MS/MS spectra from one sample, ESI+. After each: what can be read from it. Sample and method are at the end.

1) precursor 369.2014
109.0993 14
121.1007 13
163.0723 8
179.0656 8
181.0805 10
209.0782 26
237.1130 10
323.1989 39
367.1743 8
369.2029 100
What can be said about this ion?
Composition C21H30NaO4+; not identified further. This scan alone may not settle the call. Estimated probability 0.92. Elutes at 7.4 min.
Possible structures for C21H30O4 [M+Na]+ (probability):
  Corticosterone, CC12CCC(=O)C=C1CCC1C2C(O)CC2(C)C(C(=O)CO)CCC12 7%
  Algestone, CC(=O)C1(O)C(O)CC2C3CCC4=CC(=O)CCC4(C)C3CCC21C 5%
  something else 88%

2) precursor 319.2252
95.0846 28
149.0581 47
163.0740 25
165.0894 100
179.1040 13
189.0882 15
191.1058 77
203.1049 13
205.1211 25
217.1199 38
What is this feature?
Ion C20H31O3+, likely [M+H]+ of C20H30O3; structure open. Likely class: Prenol lipids. Estimated probability 0.71. Elutes at 7.8 min.

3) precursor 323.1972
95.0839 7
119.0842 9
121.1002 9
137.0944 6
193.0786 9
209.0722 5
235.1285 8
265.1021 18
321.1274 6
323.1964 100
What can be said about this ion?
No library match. Formula: undetermined. Elutes at 8.3 min.

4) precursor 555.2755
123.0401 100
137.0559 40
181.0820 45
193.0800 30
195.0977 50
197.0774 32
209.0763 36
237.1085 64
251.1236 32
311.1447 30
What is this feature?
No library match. Candidate ion formulas, none certain: C26H44NaO11+ (100% of fragment height). Elutes at 10.6 min.

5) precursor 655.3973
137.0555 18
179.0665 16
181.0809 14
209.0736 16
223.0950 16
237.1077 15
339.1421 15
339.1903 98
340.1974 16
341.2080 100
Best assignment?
Ion formula probably C40H56NaO6+. Estimated probability 0.69. Elutes at 7.7 min.

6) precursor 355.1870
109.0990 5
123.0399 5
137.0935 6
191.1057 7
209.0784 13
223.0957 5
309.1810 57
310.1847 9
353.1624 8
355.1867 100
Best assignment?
Ion formula probably C20H28NaO4+. This scan alone may not settle the call. Estimated probability 0.68. Elutes at 7.1 min.

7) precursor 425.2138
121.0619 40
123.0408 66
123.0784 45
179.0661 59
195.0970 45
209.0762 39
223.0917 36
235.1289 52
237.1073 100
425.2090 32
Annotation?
Ion C20H34NaO8+, likely [M+Na]+ of C20H34O8; structure open. Estimated probability 0.87. Elutes at 11.8 min.

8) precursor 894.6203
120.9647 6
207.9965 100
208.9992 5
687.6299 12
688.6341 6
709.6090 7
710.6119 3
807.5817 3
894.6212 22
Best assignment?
Ion C48H90NNaO10P+, likely [M+Na]+ of C48H90NO10P; structure open. Likely class: Glycerophospholipids. Estimated probability 0.78. Elutes at 13.1 min.

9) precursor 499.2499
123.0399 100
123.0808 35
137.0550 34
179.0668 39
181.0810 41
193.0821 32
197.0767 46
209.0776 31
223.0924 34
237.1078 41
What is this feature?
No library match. Candidate ion formulas, none certain: C23H40NaO10+ (100% of fragment height). Elutes at 11.4 min.

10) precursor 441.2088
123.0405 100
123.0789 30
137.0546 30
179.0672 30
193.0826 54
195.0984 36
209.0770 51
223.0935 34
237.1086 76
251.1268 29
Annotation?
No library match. Formula: undetermined. Elutes at 12.0 min.

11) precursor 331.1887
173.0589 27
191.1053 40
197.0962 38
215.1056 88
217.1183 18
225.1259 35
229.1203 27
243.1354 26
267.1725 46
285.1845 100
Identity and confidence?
[M+H]+ of C20H26O4; a weak lead is CC(C)c1cc(O)c2c(c1O)C1CC3C(C)(C)CCCC23C(=O)O1 or something close to it. Likely class: Prenol lipids. Estimated probability 0.51. Elutes at 7.5 min.
Possible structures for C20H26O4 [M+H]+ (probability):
  Carnosol, CC(C)c1cc2c(c(O)c1O)C13CCCC(C)(C)C1CC2OC3=O 30%
  CC(C)c1cc2c(c(O)c1O)C1C3CCC(C)(C)C1CC2OC3=O 5%
  CC(C)c1cc(O)c2c(c1O)C1CC3C(C)(C)CCCC23C(=O)O1 4%
  CC(C)C1=CC(=O)C2=C(CCC3C(C)(C)CCCC23C(=O)O)C1=O 3%
  something else 58%

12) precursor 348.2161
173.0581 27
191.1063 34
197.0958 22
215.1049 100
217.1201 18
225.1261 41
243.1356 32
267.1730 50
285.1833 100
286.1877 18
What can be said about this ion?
Fragments: 285.1833 C19H25O2+, 215.1049 C14H15O2+. [M+NH4]+ of C20H26O4; probably Carnosol, CC(C)c1cc2c(c(O)c1O)C13CCCC(C)(C)C1CC2OC3=O or a near isomer. Estimated probability 0.79. Elutes at 6.7 min.
Possible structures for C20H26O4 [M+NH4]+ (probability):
  Carnosol, CC(C)c1cc2c(c(O)c1O)C13CCCC(C)(C)C1CC2OC3=O 48%
  CC(C)c1cc(O)c2c(c1O)C1CC3C(C)(C)CCCC23C(=O)O1 12%
  CC(C)c1c(O)cc2c(c1O)C1CC3C(C)(C)CCCC23C(=O)O1 5%
  something else 35%

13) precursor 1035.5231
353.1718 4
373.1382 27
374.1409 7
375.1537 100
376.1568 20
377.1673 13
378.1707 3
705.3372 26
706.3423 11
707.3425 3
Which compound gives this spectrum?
Tentatively the lipid LPG 18:3 (C24H43O9P, [2M+Na]+). This ion alone may not settle the call. Estimated probability 0.56. Elutes at 6.7 min.

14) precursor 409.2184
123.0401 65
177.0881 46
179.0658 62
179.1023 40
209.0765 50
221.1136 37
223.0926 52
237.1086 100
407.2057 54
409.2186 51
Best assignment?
Ion formula probably C20H34NaO7+. This spectrum alone may not be enough to confirm it. Estimated probability 0.61. Elutes at 12.4 min.

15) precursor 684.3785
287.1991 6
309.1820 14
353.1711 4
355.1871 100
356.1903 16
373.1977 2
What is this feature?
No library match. Candidate ion formulas, none certain: C31H58NO15+ (100% of fragment height). Elutes at 7.1 min.

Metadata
Source given for the study: food metagenome
Mass spectrometer: maXis
Preparation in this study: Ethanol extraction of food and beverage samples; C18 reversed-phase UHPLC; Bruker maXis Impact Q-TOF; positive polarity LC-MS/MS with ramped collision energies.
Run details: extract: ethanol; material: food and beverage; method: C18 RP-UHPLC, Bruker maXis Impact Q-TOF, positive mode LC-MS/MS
Project: Global Foodomics dataset 3500
MassIVE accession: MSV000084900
